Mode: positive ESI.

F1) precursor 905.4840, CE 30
70.065	17	C4H8N+
72.081	14	C4H10N+
86.097	7	C5H12N+
112.087	12	C5H10N3+
115.087	6	C5H11N2O+
120.081	19	C8H10N+
158.093	22	C6H12N3O2+
175.119	100	C6H15N4O2+
201.087	10	C8H13N2O4+
233.165	35	C14H21N2O+
243.145	20	C10H19N4O3+
257.161	12	C11H21N4O3+
258.109	9	C10H16N3O5+
261.160	41	C15H21N2O2+
271.140	17	C11H19N4O4+
283.104	7	C11H15N4O5+
314.184	13	C14H20N9+
331.209	6	C13H27N6O4+
332.197	22	C18H26N3O3+
354.177	15	C15H24N5O5+
371.204	12
372.187	7
382.172	9	C16H24N5O6+
428.225	23	C17H30N7O6+
443.225	7
445.252	75
446.255	7
905.484	43	precursor
-> Best ion formula, uncertain: C40H65N12O12+. Estimated probability 0.59.
Ranked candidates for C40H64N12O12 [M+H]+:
13% CC(C)CC(NC(=O)C(N)Cc1ccccc1)C(=O)NC(C)C(=O)NC(CCC(=O)O)C(=O)NCC(=O)NCC(=O)NCC(=O)NC(C(=O)NC(CCCN=C(N)N)C(=O)O)C(C)C
87% none of these

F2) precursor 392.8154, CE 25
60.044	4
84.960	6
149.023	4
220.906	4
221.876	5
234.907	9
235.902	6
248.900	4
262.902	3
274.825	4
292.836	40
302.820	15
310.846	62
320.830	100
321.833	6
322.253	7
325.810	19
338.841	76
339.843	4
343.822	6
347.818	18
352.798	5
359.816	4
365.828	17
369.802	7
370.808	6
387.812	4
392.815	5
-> Reads as inorganic or metal-containing ion. Estimated probability 0.80.

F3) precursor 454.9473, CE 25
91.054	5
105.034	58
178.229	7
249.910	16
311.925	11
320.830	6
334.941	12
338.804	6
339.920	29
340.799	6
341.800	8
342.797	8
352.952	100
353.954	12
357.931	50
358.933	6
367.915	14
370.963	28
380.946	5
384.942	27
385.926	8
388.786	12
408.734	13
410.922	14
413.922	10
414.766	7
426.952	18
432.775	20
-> Reads as inorganic or metal-containing ion. Estimated probability 0.65.

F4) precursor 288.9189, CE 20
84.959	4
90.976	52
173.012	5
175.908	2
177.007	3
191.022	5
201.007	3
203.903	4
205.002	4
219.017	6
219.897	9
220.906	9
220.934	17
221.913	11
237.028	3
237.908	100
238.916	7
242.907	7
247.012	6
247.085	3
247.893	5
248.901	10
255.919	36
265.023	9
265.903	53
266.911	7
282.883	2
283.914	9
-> Reads as inorganic or metal-containing ion. Estimated probability 0.80.

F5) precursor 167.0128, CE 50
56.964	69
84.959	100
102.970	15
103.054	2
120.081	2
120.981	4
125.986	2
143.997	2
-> Likely calcium adduct ion: CaC5H7N2O2+. Estimated probability 0.75.

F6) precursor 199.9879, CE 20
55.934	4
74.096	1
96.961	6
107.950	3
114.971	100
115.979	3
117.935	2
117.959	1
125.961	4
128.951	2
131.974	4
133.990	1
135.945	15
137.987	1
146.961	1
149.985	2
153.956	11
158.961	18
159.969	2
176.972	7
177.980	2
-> Reads as inorganic or metal-containing ion. Estimated probability 0.80.

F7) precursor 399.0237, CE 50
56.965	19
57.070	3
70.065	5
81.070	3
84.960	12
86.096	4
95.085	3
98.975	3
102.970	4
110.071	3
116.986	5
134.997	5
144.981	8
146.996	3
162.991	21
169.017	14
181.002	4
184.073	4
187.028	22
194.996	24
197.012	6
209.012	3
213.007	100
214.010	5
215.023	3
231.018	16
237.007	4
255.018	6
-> Reads as metal adduct ion. Estimated probability 0.53.

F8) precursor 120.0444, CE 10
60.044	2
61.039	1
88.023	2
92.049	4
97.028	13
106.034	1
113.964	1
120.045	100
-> Best ion formula, uncertain: C7H6NO+.

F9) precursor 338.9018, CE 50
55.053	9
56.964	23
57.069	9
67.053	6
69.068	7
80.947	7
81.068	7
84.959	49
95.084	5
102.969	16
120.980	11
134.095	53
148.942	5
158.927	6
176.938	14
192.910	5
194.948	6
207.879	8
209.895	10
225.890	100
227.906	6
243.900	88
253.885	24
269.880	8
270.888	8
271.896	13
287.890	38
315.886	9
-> Reads as inorganic or metal-containing ion. Estimated probability 0.80.

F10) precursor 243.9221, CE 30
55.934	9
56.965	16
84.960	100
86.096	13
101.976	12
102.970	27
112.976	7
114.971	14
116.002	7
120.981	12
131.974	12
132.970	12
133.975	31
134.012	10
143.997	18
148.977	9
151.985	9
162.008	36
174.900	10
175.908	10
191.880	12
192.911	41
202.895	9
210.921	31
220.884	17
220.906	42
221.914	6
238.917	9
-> Reads as inorganic or metal-containing ion. Estimated probability 0.80.

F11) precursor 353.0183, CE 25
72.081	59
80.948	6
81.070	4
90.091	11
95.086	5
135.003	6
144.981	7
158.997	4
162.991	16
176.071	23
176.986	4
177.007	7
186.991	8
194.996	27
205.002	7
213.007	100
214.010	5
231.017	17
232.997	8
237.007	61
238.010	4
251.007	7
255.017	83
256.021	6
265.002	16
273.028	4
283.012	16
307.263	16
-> Reads as metal adduct ion. Estimated probability 0.63.

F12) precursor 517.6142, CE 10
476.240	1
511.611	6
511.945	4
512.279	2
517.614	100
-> Reads as inorganic or metal-containing ion. Estimated probability 0.80.

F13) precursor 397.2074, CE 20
60.045	7	C2H6NO+
70.065	100	C4H8N+
71.069	5
86.096	5	C5H12N+
110.071	2
115.087	4
136.076	90	C8H10NO+
137.079	8
175.119	4
184.073	4
185.165	2
198.124	7	C9H16N3O2+
203.066	2
233.128	4	C13H17N2O2+
239.114	17	C10H15N4O3+
261.149	2
271.154	6	C14H23O5+
286.685	7
287.186	2
328.182	2
332.172	2
350.182	11
351.184	2
351.206	13
351.707	3
352.198	22
353.200	4
395.240	2
-> Best ion formula, uncertain: C18H29N4O6+. Estimated probability 0.72.

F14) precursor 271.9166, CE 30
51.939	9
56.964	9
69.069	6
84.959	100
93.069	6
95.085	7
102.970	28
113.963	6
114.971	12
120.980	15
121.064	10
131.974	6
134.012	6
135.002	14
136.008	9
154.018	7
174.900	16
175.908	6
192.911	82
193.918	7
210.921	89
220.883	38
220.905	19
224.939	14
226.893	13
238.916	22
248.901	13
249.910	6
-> Reads as inorganic or metal-containing ion. Estimated probability 0.80.

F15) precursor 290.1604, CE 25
79.054	9	C6H7+
84.081	25	C5H10N+
86.097	32	C5H12N+
88.039	62	C3H6NO2+
101.071	10	C4H9N2O+
103.050	6	C3H7N2O2+
120.011	6
120.081	100	C8H10N+
120.995	6
121.084	6
127.050	40	C5H7N2O2+
129.102	92	C6H13N2O+
138.022	5
145.061	10
166.086	40	C9H12NO2+
173.056	6
188.071	10	C11H10NO2+
197.165	6
209.092	6
217.038	7
226.119	21
242.186	6
243.914	6
244.129	15
249.028	6
272.150	8
279.170	6
283.140	10
-> Best ion formula, uncertain: C14H20N5O2+. Estimated probability 0.56.

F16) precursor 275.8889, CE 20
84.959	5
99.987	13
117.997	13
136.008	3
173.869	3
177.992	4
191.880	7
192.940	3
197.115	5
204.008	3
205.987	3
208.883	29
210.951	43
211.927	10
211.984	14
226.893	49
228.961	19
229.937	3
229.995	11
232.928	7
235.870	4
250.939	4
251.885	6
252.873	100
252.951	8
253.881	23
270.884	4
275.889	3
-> Reads as inorganic or metal-containing ion. Estimated probability 0.80.

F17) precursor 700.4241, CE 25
154.086	18	C8H12NO2+
171.113	17	C8H15N2O2+
172.097	16	C8H14NO3+
197.128	2	C10H17N2O2+
214.155	2	C10H20N3O2+
215.139	5	C10H19N2O3+
224.029	5	C6H4N6O4+•
232.165	3	C10H22N3O3+
299.160	2	C14H23N2O5+
324.191	2	C16H26N3O4+
341.218	5
342.202	33	C16H28N3O5+
343.205	2
359.228	21	C16H31N4O5+
360.232	2
367.233	2
384.260	3
385.244	3
402.270	6	C18H36N5O5+
494.298	3	C24H40N5O6+
511.323	1
512.308	44	C24H42N5O7+
513.311	6
529.334	22	C24H45N6O7+
530.337	3
682.412	2	C32H56N7O9+ (H2O lost)
683.397	2	C32H55N6O10+ (NH3 lost)
700.424	100	precursor
-> Best ion formula, uncertain: C32H58N7O10+. Estimated probability 0.53.

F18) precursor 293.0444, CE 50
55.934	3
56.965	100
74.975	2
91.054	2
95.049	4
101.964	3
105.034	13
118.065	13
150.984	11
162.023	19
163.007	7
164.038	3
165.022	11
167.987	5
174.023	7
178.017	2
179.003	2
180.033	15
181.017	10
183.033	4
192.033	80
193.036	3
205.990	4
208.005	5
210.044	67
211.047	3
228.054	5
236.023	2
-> Likely calcium adduct ion: CaC11H13N2O5+. Estimated probability 0.51.

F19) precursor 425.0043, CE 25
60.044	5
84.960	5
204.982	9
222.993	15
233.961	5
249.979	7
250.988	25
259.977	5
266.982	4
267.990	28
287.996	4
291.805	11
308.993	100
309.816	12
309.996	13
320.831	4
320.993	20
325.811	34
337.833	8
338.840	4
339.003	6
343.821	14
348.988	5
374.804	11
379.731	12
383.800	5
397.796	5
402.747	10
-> Reads as inorganic or metal-containing ion. Estimated probability 0.65.

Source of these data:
Organism listed for the study: Homo sapiens
Dataset: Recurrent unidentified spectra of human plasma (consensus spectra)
